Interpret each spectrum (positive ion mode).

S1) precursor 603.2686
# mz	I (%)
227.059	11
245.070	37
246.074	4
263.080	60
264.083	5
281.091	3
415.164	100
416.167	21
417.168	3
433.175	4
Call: Ranked ion formulas (unconfirmed): C32H40N2NaO8+, score 0.10. RT = 238 s

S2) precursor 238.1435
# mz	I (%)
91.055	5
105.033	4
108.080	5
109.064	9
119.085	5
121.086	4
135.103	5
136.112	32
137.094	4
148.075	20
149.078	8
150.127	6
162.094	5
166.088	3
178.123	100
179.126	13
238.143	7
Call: Likely formula C13H19NO3 ([M+H]+, ion C13H20NO3+). Confidence 0.85. RT = 327 s.
Peaks: 91.055: C7H7+ loss of C6H13NO3; 105.033: C7H5O+ loss of C6H15NO2; 119.085: C9H11+ loss of C4H9NO3; 136.112: C9H14N+ loss of C4H6O3; 148.075: C9H10NO+ loss of C4H10O2; 178.123: C11H16NO+ loss of C2H4O2; 238.143: C13H20NO3+ (precursor)

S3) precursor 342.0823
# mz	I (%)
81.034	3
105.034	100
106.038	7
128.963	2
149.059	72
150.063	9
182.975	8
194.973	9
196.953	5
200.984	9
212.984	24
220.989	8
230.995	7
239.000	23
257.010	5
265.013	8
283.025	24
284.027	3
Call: Likely calcium adduct ion: CaC17H19N2OCl+. Confidence 0.55. RT = 390 s

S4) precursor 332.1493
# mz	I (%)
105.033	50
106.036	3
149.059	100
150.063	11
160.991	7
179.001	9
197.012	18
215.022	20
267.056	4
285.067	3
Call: Likely Diethylene glycol dibenzoate, O=C(OCCOCCOC(=O)c1ccccc1)c1ccccc1 (C18H18O5, [M+NH4]+). Confidence 0.88. RT = 391 s.
Peaks: 105.033: C7H5O+ benzoyl; 149.059: C9H9O2+ loss of C9H13NO3
Ranked candidates for C18H18O5 [M+NH4]+: Diethylene glycol dibenzoate, O=C(OCCOCCOC(=O)c1ccccc1)c1ccccc1, p=0.88; something else, p=0.12

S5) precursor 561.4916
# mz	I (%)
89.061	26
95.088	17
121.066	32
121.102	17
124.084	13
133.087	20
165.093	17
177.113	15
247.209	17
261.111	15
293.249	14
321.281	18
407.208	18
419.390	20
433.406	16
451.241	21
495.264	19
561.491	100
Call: Composition C36H65O4+; not identified further. This scan alone may not settle the call. RT = 443 s

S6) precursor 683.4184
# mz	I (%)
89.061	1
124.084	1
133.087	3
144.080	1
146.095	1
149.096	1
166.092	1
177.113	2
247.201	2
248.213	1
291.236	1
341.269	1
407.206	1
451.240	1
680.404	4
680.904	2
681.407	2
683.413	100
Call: Low-mass fragments fit 133.087 C6H13O3+, 89.061 C4H9O2+. Commonly read as 133.087 (polyethylene glycol unit), 89.061 (polyethylene glycol unit), though other structures fit. RT = 447 s

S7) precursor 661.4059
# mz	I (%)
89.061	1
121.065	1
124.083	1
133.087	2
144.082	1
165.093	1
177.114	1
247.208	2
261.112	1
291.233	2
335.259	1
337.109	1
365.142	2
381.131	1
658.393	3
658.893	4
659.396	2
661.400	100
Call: Low-mass fragments fit 144.082 C10H10N+, 89.061 C4H9O2+. Commonly read as 89.061 (polyethylene glycol unit), though other structures fit. RT = 447 s

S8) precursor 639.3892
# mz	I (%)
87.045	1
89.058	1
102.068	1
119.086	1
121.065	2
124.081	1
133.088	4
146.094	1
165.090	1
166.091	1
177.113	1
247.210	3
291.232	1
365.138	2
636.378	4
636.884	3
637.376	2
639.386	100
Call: Low-mass fragments fit 121.065 C8H9O+, 119.086 C9H11+, 87.045 C4H7O2+. RT = 448 s

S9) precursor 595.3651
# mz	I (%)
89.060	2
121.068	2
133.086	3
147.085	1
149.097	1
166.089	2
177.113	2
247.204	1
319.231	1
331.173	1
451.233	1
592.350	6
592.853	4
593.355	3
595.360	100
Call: Low-mass fragments fit 149.097 C10H13O+, 89.060 C4H9O2+. Commonly read as 89.060 (polyethylene glycol unit), though other structures fit. RT = 448 s

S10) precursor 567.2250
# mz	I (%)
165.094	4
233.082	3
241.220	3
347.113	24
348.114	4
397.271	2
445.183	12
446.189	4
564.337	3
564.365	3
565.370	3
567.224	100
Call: Likely formula C29H36O10 ([M+Na]+, ion C29H36NaO10+). Confidence 0.79. RT = 451 s.
Peaks: 233.082: C13H13O4+; 445.183: C22H30NaO8+ loss of C7H6O2; 567.224: C29H36NaO10+ (precursor)

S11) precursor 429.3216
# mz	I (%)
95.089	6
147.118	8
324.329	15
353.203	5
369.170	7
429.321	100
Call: Tentative composition C22H46NaO6+. This scan alone may not settle the call. RT = 457 s

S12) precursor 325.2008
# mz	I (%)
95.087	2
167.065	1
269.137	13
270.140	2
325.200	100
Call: Likely formula C16H30O5 ([M+Na]+, ion C16H30NaO5+). Another ion of the same compound would help confirm this. Confidence 0.77. RT = 474 s.
Peaks: 95.087: C7H11+; 269.137: C12H22NaO5+ loss of C4H8; 325.200: C16H30NaO5+ (precursor)

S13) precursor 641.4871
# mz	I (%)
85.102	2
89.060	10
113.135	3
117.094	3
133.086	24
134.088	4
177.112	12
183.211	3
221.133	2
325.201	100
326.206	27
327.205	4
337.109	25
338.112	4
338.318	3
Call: Tentative composition C33H69O11+. This scan alone may not settle the call. Confidence 0.87. RT = 475 s.
Peaks: 89.060: C4H9O2+; 133.086: C6H13O3+; 177.112: C8H17O4+; 325.201: C18H29O5+

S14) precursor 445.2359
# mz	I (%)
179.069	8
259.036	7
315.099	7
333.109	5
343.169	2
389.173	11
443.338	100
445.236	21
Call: Tentative composition C20H39NaO7P+. Some main peaks are unassigned, so the spectrum may be mixed. RT = 477 s

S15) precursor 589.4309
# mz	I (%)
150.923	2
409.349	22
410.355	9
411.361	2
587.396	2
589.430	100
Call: Ranked ion formulas (unconfirmed): C32H61O9+, score 0.14. RT = 498 s

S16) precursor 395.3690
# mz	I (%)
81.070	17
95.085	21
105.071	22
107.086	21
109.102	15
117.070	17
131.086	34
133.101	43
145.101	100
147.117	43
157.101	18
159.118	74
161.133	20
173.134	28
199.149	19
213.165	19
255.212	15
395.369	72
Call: Tentative composition C29H47+. Confidence 0.88. RT = 501 s.
Peaks: 81.070: C6H9+; 95.085: C7H11+; 105.071: C8H9+; 107.086: C8H11+; 109.102: C8H13+; 117.070: C9H9+; 131.086: C10H11+; 133.101: C10H13+; 145.101: C11H13+; 147.117: C11H15+; 157.101: C12H13+; 159.118: C12H15+; 161.133: C12H17+; 199.149: C15H19+ loss of C14H28; 213.165: C16H21+ loss of C13H26; 255.212: C19H27+ loss of C10H20; 395.369: C29H47+ (precursor)
Ranked candidates: Ikshusterol, CCC(CCC(C)C1CCC2C3C(O)C=C4CC(O)CCC4(C)C3CCC12C)C(C)C as [M+H-2H2O]+, p=0.19; Stigmast-4-ene-3,6-diol, CCC(CCC(C)C1CCC2C3CC(O)C4=CC(O)CCC4(C)C3CCC12C)C(C)C as [M+H-2H2O]+, p=0.04; CCC(CCC(C)C1CCC2C3C=CC4=CC=CCC4(C)C3CCC12C)C(C)C as [M+H]+, p=0.04; something else, p=0.73

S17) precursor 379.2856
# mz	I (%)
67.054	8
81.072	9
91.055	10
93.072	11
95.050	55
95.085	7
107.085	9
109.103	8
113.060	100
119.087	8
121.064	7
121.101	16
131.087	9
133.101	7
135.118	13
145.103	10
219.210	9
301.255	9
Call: Likely formula C23H38O4 ([M+H]+, ion C23H39O4+). Confidence 0.71. RT = 504 s.
Peaks: 67.054: C5H7+; 91.055: C7H7+; 95.050: C6H7O+; 95.085: C7H11+; 107.085: C8H11+; 113.060: C6H9O2+; 119.087: C9H11+; 121.101: C9H13+; 131.087: C10H11+; 133.101: C10H13+; 135.118: C10H15+; 219.210: C16H27+ loss of C7H12O4
Ranked candidates for C23H38O4 [M+H]+: Persenone A, CCCCCC=CCC=CCCCCCC=CC(=O)CC(O)COC(C)=O, p=0.49; something else, p=0.51

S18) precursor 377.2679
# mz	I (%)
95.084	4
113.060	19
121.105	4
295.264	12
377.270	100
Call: Tentative composition C21H38NaO4+. Confidence 0.59. RT = 521 s.
Peaks: 113.060: C6H9O2+; 295.264: C19H35O2+ loss of C2H3NaO2; 377.270: C21H38NaO4+ (precursor)
Ranked candidates for C21H38O4 [M+Na]+: 2-(2-methylprop-2-enoyloxy)ethyl pentadecanoate, C=C(C)C(=O)OCCOC(=O)CCCCCCCCCCCCCC, p=0.12; something else, p=0.88

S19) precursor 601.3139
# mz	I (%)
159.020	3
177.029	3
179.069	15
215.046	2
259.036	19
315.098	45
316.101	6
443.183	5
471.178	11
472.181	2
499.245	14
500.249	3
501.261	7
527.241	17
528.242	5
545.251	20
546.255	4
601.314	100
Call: Likely formula C28H51O10P ([M+Na]+, ion C28H51NaO10P+). Confidence 0.85. RT = 523 s.
Peaks: 177.029: C4H11NaO4P+; 179.069: C8H12NaO3+; 443.183: C19H33NaO8P+ loss of C9H18O2; 471.178: C20H33NaO9P+ loss of C8H18O; 527.241: C24H41NaO9P+ loss of C4H10O; 545.251: C24H43NaO10P+ loss of C4H8; 601.314: C28H51NaO10P+ (precursor)

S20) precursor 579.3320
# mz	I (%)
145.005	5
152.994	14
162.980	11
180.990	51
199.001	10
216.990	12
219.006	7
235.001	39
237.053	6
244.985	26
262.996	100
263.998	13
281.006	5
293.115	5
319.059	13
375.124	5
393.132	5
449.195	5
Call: Tentative composition C28H52O10P+. Confidence 0.67. RT = 523 s.
Peaks: 145.005: C5H6O3P+; 152.994: C3H6O5P+; 162.980: C4H4O5P+; 180.990: C4H6O6P+; 199.001: C4H8O7P+; 216.990: C7H6O6P+; 219.006: C7H8O6P+; 235.001: C7H8O7P+; 237.053: C8H14O6P+; 244.985: C8H6O7P+; 262.996: C8H8O8P+; 281.006: C8H10O9P+; 293.115: C12H22O6P+; 393.132: C16H26O9P+ loss of C12H26O; 449.195: C20H34O9P+ loss of C8H18O

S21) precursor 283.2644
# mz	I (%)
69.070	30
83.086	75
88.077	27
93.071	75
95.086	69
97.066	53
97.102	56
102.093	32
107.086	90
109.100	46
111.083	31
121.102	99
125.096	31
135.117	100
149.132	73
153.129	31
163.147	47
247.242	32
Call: Likely formula C18H34O2 ([M+H]+, ion C18H35O2+). Confidence 0.85. RT = 539 s.
Peaks: 69.070: C5H9+; 83.086: C6H11+; 95.086: C7H11+ loss of C11H24O2; 97.102: C7H13+ loss of C11H22O2; 107.086: C8H11+ loss of C10H24O2; 109.100: C8H13+ loss of C10H22O2; 121.102: C9H13+ loss of C9H22O2; 125.096: C8H13O+ loss of C10H22O; 135.117: C10H15+ loss of C8H20O2; 149.132: C11H17+ loss of C7H18O2; 247.242: C18H31+ loss of 2 H2O

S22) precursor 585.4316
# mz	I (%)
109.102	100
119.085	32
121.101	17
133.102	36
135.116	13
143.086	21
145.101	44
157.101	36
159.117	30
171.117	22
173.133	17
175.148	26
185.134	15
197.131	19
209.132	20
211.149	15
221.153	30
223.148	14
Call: Likely formula C40H56O3 ([M+H]+, ion C40H57O3+). Confidence 0.81. RT = 546 s.
Peaks: 109.102: C8H13+; 119.085: C9H11+; 121.101: C9H13+; 133.102: C10H13+; 135.116: C10H15+; 143.086: C11H11+; 145.101: C11H13+; 157.101: C12H13+; 159.117: C12H15+; 171.117: C13H15+; 173.133: C13H17+; 175.148: C13H19+; 185.134: C14H17+; 209.132: C16H17+; 211.149: C16H19+; 221.153: C14H21O2+; 223.148: C17H19+
Ranked candidates for C40H56O3 [M+H]+: Antheraxanthin, CC(C=CC=C(C)C=CC1=C(C)CC(O)CC1(C)C)=CC=CC=C(C)C=CC=C(C)C=CC12OC1(C)CC(O)CC2(C)C, p=0.24; capsanthin, CC(C=CC=C(C)C=CC(=O)C1(C)CC(O)CC1(C)C)=CC=CC=C(C)C=CC=C(C)C=CC1=C(C)CC(O)CC1(C)C, p=0.21; CC(=O)CCCC(C)(C)C(=O)C=CC(C)=CC=CC(C)=CC=CC=C(C)C=CC=C(C)C=CC12OC1(C)CCCC2(C)C, p=0.04; something else, p=0.51

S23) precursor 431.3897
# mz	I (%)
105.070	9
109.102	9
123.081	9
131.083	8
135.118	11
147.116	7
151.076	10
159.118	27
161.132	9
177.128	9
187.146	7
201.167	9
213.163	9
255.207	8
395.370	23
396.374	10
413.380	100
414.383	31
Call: Likely formula C29H50O2 ([M+H]+, ion C29H51O2+). Confidence 0.86. RT = 549 s.
Peaks: 105.070: C8H9+; 109.102: C8H13+; 123.081: C8H11O+; 135.118: C10H15+; 151.076: C9H11O2+; 159.118: C12H15+; 161.132: C12H17+; 177.128: C12H17O+; 213.163: C16H21+; 395.370: C29H47+ loss of 2 H2O; 413.380: C29H49O+ loss of H2O
Ranked candidates for C29H50O2 [M+H]+: Stigmast-4-ene-3,6-diol, CCC(CCC(C)C1CCC2C3CC(O)C4=CC(O)CCC4(C)C3CCC12C)C(C)C, p=0.22; CCC(CCC(C)C1CCC2C3C=CC4(O)CC(O)CCC4(C)C3CCC12C)C(C)C, p=0.07; CCC(CCC(C)C1CCC2C3CC4OC45CC(O)CCC5(C)C3CCC12C)C(C)C, p=0.04; CC(C)CCCC(C)C1CCC2C3CC=C4C(C)(C)C(O)C(O)CC4(C)C3CCC12C, p=0.03; something else, p=0.64

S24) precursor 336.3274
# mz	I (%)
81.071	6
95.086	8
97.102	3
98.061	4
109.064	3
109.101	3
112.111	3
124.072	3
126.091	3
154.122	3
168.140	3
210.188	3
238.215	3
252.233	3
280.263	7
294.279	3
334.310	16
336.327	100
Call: Tentative composition C22H42NO+. Confidence 0.84. RT = 557 s.
Peaks: 81.071: C6H9+; 95.086: C7H11+; 97.102: C7H13+; 109.064: C7H9O+; 109.101: C8H13+; 112.111: C7H14N+; 126.091: C7H12NO+; 238.215: C15H28NO+ loss of C7H14; 252.233: C16H30NO+ loss of C6H12; 280.263: C18H34NO+ loss of C4H8; 294.279: C19H36NO+ loss of C3H6; 336.327: C22H42NO+ (precursor)

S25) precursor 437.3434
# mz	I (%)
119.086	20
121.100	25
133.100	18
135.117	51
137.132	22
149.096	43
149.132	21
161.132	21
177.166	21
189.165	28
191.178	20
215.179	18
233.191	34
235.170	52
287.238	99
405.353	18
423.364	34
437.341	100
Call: Composition C30H45O2+; not identified further. This scan alone may not settle the call. Confidence 0.94. RT = 563 s.
Peaks: 119.086: C9H11+; 121.100: C9H13+; 133.100: C10H13+; 135.117: C10H15+; 149.096: C10H13O+; 149.132: C11H17+; 161.132: C12H17+; 189.165: C14H21+; 215.179: C16H23+; 233.191: C16H25O+; 235.170: C15H23O2+; 287.238: C20H31O+ loss of C10H14O; 437.341: C30H45O2+ (precursor)

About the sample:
Source: Homo sapiens
Acquired on: maXis
Study design: Untargeted LC-MS/MS metabolomics of human fecal samples extracted with methanol.
Preparation in this study: Standard methanol extraction of feces; C18 reversed-phase UHPLC; Bruker maXis Impact Q-TOF, positive mode LC-MS/MS.
Extract: methanol
Method: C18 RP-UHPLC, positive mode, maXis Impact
Material: feces
Project: DDW fecal samples
Keywords: human, fecal
Repository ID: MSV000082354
